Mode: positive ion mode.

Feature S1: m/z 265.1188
207.0997 1.00
247.1328 0.71
99.0445 0.69 C5H7O2+
105.0703 0.55 C8H9+
93.0704 0.52 C7H9+
111.0444 0.52 C6H7O2+
189.0913 0.51 C12H13O2+ loss of CH4N2O2
119.0858 0.51 C9H11+
147.0807 0.47 C10H11O+
95.0496 0.42 C6H7O+
205.1224 0.40
193.0859 0.39 C11H13O3+ loss of C2H4N2O
145.1012 0.38 C11H13+
187.1120 0.37
159.0804 0.35 C11H11O+
175.0755 0.34 C11H11O2+ loss of C2H6N2O2
131.0858 0.34 C10H11+
109.0652 0.34 C7H9O+
159.1172 0.34 C12H15+
81.0705 0.31 C6H9+
135.0807 0.31 C9H11O+
123.0807 0.31
121.0651 0.29 C8H9O+
161.0962 0.29 C11H13O+
229.1226 0.28
95.0861 0.26 C7H11+
91.0548 0.25 C7H7+
133.0652 0.24 C9H9O+
107.0860 0.24 C8H11+
71.0498 0.23 C4H7O+
79.0549 0.22 C6H7+
83.0497 0.21 C5H7O+
67.0550 0.21 C5H7+
85.0655 0.20 C5H9O+
117.0702 0.20 C9H9+
149.0964 0.20 C10H13O+
Annotation: Ion formula C13H17N2O4+; adduct and structure open. This scan alone may not settle the call. Observed at 2.9 min.

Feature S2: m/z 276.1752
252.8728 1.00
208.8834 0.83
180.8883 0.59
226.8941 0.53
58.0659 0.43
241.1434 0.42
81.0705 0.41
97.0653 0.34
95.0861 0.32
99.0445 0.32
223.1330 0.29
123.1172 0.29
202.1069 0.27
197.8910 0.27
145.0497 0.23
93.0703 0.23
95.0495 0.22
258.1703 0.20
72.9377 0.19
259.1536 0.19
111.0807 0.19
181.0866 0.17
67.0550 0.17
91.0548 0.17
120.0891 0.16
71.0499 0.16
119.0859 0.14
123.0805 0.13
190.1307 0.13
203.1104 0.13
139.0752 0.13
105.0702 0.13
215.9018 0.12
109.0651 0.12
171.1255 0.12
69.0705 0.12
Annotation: Small ions: 123.1172 C9H15+, 119.0859 C9H11+, 105.0702 C8H9+, 95.0861 C7H11+, 93.0703 C7H9+, 91.0548 C7H7+, 81.0705 C6H9+, 71.0499 C4H7O+, 69.0705 C5H9+, 67.0550 C5H7+, 58.0659 C3H8N+. Commonly read as 91.0548 (benzyl or tropylium), though other structures fit. Observed at 2.9 min.

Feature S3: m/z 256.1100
238.1471 1.00
86.0606 0.97 C4H8NO+
111.0806 0.89 C7H11O+
112.0843 0.77
99.0445 0.75 C5H7O2+
93.0705 0.68 C7H9+
95.0499 0.62 C6H7O+
81.0705 0.59 C6H9+
69.0706 0.56 C5H9+
70.0659 0.53 C4H8N+
55.0551 0.52 C4H7+
215.0375 0.52
95.0860 0.52 C7H11+
71.0499 0.50 C4H7O+
87.0446 0.48 C4H7O2+
210.1504 0.47
67.0550 0.47 C5H7+
109.0651 0.46 C7H9O+
57.0707 0.46 C4H9+
238.1814 0.46
97.0654 0.45 C6H9O+
83.0499 0.44 C5H7O+
238.1152 0.44
107.0861 0.42 C8H11+
79.0549 0.41 C6H7+
125.0961 0.40 C8H13O+
69.0343 0.40 C4H5O+
82.0738 0.39
160.0842 0.39
196.1045 0.36
98.0607 0.35 C5H8NO+
72.9379 0.34
233.0477 0.33
100.0478 0.32
55.0187 0.31 C3H3O+
170.1549 0.31
Annotation: Best ion formula, uncertain: C13H19ClNO2+. This scan alone may not settle the call. Observed at 2.9 min.

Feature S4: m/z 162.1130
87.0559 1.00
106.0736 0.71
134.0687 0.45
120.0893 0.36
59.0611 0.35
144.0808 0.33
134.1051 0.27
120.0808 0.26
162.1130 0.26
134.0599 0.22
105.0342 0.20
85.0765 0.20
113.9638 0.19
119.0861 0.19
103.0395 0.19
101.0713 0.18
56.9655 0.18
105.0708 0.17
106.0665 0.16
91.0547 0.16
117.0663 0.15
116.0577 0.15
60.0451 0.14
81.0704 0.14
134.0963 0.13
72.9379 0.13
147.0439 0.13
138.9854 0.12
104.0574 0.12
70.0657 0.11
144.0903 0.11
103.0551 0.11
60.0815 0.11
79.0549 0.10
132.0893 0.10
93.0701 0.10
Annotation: Best ion formula, uncertain: C7H16NO3+. Some main peaks are unassigned, so the spectrum may be mixed. Observed at 2.9 min.

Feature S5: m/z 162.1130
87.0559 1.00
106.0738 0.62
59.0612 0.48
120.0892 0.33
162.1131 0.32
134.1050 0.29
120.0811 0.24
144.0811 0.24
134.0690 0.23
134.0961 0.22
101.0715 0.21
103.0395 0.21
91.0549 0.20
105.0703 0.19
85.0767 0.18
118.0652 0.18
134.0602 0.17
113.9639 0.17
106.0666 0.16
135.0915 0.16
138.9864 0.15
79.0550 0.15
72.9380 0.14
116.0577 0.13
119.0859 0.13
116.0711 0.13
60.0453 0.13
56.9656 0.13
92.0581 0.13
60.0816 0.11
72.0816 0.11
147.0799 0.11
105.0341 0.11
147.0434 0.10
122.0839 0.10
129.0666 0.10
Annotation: Best ion formula, uncertain: C7H16NO3+. Some main peaks are unassigned, so the spectrum may be mixed. Observed at 2.9 min.

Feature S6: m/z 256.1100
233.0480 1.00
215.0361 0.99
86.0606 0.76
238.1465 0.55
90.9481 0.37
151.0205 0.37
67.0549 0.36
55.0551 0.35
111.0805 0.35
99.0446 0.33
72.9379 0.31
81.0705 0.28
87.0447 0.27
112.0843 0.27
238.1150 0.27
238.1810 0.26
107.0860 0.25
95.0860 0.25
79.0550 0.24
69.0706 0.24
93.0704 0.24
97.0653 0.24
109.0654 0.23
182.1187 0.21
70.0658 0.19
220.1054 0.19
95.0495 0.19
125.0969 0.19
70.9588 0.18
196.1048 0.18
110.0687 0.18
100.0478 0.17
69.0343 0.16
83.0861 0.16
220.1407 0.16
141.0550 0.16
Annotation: Best ion formula, uncertain: C13H19ClNO2+. This scan alone may not settle the call. Observed at 2.9 min.

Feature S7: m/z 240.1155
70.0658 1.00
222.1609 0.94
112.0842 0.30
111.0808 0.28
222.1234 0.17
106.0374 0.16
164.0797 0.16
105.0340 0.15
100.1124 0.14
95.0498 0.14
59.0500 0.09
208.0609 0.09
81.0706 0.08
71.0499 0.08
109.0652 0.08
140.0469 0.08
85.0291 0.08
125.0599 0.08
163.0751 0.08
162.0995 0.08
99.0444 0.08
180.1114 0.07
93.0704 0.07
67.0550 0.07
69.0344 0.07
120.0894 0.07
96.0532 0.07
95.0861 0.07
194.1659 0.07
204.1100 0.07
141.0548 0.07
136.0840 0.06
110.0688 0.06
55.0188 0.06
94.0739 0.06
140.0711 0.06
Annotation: Small ions: 100.1124 C6H14N+, 95.0861 C7H11+, 95.0498 C6H7O+, 93.0704 C7H9+, 81.0706 C6H9+, 71.0499 C4H7O+, 70.0658 C4H8N+, 69.0344 C4H5O+, 67.0550 C5H7+, 59.0500 C3H7O+, 55.0188 C3H3O+. Commonly read as 70.0658 (proline immonium), though other structures fit. Observed at 2.9 min.

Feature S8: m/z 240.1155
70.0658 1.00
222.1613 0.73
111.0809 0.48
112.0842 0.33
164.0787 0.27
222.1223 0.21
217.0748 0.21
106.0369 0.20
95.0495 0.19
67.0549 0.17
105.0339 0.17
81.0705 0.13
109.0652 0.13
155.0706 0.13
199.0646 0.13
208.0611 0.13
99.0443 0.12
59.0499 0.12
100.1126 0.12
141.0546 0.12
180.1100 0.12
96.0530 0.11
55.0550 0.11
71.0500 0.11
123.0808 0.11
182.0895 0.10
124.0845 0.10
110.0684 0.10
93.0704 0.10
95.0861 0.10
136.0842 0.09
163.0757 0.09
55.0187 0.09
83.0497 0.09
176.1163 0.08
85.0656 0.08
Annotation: Small ions: 100.1126 C6H14N+, 95.0861 C7H11+, 93.0704 C7H9+, 85.0656 C5H9O+, 81.0705 C6H9+, 71.0500 C4H7O+, 70.0658 C4H8N+, 67.0549 C5H7+, 59.0499 C3H7O+, 55.0550 C4H7+, 55.0187 C3H3O+. Commonly read as 70.0658 (proline immonium), though other structures fit. Observed at 2.9 min.

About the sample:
Source given for the study: chemicals
Instrument: Q Exactive Plus
Setting: Metal surface
Dose: 0.01 uM
Material: hydroxybupropion
Time: 45 min
Project: Swabbing Project Massive Documents data
